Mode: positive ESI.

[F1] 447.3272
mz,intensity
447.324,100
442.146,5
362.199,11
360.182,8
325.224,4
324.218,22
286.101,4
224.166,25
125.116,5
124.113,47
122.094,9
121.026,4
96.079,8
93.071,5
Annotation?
Ion formula probably C26H43N2O4+. Another ion of the same compound would help confirm this. Retention 2.5 min.
Peak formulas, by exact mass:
447.324 = C26H43N2O4+ precursor
324.218 = C18H30NO4+ (loss of C8H13N)
224.166 = C13H22NO2+
124.113 = C8H14N+
121.026 = C2H5N2O4+
96.079 = C6H10N+
93.071 = C7H9+

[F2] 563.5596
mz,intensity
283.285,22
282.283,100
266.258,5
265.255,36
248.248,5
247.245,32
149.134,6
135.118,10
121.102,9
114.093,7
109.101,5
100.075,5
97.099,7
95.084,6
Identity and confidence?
Ion formula C36H71N2O2+; adduct and structure open. Some main peaks are unassigned, so the spectrum may be mixed. Retention 6.8 min.

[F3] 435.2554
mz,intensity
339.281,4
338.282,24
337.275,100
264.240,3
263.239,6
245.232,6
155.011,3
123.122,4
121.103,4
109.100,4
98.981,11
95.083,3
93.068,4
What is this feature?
Tentatively the lipid LPA 18:2 (C21H39O7P, [M+H]+). Retention 5.3 min.
Peak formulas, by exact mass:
337.275 = C21H37O3+ (loss of H3PO4)
263.239 = C18H31O+ (loss of C3H9O6P)
109.100 = C8H13+

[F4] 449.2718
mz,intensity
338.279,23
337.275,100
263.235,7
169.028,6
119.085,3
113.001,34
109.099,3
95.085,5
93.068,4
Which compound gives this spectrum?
Tentatively CCCCCC=CCC=CCCCCCCCC(=O)OCC(O)COP(=O)(O)OC or a related isomer (C22H41O7P, [M+H]+). Retention 5.4 min.
Peak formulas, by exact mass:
337.275 = C21H37O3+ (loss of CH5O4P)
263.235 = C18H31O+ (loss of C4H11O6P)
113.001 = CH6O4P+
95.085 = C7H11+
Ranked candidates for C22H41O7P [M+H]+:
59% CCCCCC=CCC=CCCCCCCCC(=O)OCC(O)COP(=O)(O)OC
4% CCCCCC=CCC=CCCCCCCCC(=O)OC(CO)COP(=O)(O)OC (in silico)
37% none of these

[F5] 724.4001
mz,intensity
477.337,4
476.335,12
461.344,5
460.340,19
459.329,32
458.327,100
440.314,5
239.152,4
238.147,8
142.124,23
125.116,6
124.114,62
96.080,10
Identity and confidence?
Ion formula probably C37H58NO13+. Retention 2.8 min.
Peak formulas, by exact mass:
476.335 = C28H46NO5+
460.340 = C28H46NO4+
458.327 = C28H44NO4+
440.314 = C28H42NO3+
142.124 = C8H16NO+
124.114 = C8H14N+
96.080 = C6H10N+

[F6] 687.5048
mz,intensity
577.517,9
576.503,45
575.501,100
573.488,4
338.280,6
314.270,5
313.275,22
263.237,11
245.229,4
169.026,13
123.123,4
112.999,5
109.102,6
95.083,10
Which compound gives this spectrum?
Likely inorganic or metal-containing ion. A better scan would help confirm this. Retention 7.1 min.

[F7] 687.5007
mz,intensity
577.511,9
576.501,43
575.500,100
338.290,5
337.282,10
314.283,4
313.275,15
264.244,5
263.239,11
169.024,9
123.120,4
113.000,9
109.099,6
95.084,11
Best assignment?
Tentatively CCCCCC=CCC=CCCCCCCCC(=O)OC(COC(=O)CCCCCCCCCCCCCCC)COP(=O)(O)OC or a related isomer (C38H71O8P, [M+H]+). Likely class: Glycerophospholipids. Retention 7.0 min.
Peak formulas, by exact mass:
313.275 = C19H37O3+
263.239 = C18H31O+
113.000 = CH6O4P+
95.084 = C7H11+
Ranked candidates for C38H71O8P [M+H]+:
60% CCCCCC=CCC=CCCCCCCCC(=O)OC(COC(=O)CCCCCCCCCCCCCCC)COP(=O)(O)OC
4% CCCCCC=CCC=CCCCCCCCC(=O)OCC(COP(=O)(O)OC)OC(=O)CCCCCCCCCCCCCCC (in silico)
36% none of these

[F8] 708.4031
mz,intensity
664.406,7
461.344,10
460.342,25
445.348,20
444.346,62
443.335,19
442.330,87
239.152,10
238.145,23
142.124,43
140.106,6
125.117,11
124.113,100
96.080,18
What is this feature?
Ion formula probably C37H58NO12+. Retention 3.4 min.
Peak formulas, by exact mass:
664.406 = C36H58NO10+ (loss of CO2)
460.342 = C28H46NO4+
444.346 = C28H46NO3+
442.330 = C28H44NO3+
238.145 = C13H20NO3+
142.124 = C8H16NO+
140.106 = C8H14NO+
124.113 = C8H14N+
96.080 = C6H10N+

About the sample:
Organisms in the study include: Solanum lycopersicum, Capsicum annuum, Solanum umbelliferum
Instrument: micrOTOF-Q II
Run details: material: stem; extract: ethyl acetate:methanol:water 2:2:1
Study: 3D Nightshades MTQ
